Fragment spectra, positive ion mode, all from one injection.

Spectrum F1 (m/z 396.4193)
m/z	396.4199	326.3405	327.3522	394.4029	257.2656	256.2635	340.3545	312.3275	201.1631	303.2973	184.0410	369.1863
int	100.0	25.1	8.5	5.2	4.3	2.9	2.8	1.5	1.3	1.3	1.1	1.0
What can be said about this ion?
Ion formula probably C26H54NO+. A better scan would help confirm this. Retention time: 10.7 min.
Annotated peaks: 396.4199: C26H54NO+ (precursor); 326.3405: C21H44NO+ (loss of C5H10); 256.2635: C16H34NO+
Chance of each structure for C26H53NO [M+H]+: N-(2-methylpropyl)docosanamide, CCCCCCCCCCCCCCCCCCCCCC(=O)NCC(C)C (0.21); N-butyldocosanamide, CCCCCCCCCCCCCCCCCCCCCC(=O)NCCCC (0.12); N-tert-butyldocosanamide, CCCCCCCCCCCCCCCCCCCCCC(=O)NC(C)(C)C (0.04); other (0.63)

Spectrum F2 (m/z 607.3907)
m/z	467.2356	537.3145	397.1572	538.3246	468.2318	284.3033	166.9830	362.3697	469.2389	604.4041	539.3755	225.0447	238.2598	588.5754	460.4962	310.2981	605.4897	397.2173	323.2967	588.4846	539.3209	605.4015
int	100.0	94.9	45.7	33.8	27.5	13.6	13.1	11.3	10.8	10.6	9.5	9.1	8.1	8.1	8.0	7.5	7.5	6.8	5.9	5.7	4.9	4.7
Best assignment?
Ion formula probably C38H56O4P+. Retention time: 10.7 min.
Annotated peaks: 537.3145: C33H46O4P+ (loss of C5H10); 467.2356: C28H36O4P+; 397.1572: C23H26O4P+
Chance of each structure for C38H55O4P [M+H]+: CCC(C)(C)c1ccc(OP(Oc2ccc(C(C)(C)CC)cc2O)Oc2ccc(C(C)(C)CC)cc2C(C)(C)CC)cc1 (in silico) (0.08); CCC(C)(C)c1ccc(OP(Oc2ccc(C(C)(C)CC)cc2)Oc2c(O)cc(C(C)(C)CC)cc2C(C)(C)CC)cc1 (in silico) (0.03); other (0.89)

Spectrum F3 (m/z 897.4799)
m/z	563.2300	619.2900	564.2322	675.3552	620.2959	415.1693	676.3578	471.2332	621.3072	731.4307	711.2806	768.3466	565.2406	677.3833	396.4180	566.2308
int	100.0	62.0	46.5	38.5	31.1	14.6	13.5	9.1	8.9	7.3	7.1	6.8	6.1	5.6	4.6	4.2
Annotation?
Ion formula probably C53H69O12+. Retention time: 10.8 min.
Annotated peaks: 731.4307: C48H59O6+; 711.2806: C41H43O11+; 677.3833: C44H53O6+; 675.3552: C40H51O9+; 621.3072: C36H45O9+; 620.2959: C36H44O9+•; 619.2900: C36H43O9+; 565.2406: C32H37O9+; 471.2332: C34H31O2+; 415.1693: C30H23O2+
Chance of each structure for C53H68O12 [M+H]+: CC(C)(C)c1cc(CCC(=O)OCC(COC(=O)CCc2ccc(O)cc2)(COC(=O)CCc2ccc(O)cc2)COC(=O)CCc2cc(C(C)(C)C)c(O)c(C(C)(C)C)c2)ccc1O (in silico) (0.14); other (0.86)

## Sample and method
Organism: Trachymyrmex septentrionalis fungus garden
Mass spectrometer: maXis
Sample: material: fungus garden; method: C18 reversed phase, ESI, maXis Q-TOF; extract: dichloromethane/methanol
Dataset: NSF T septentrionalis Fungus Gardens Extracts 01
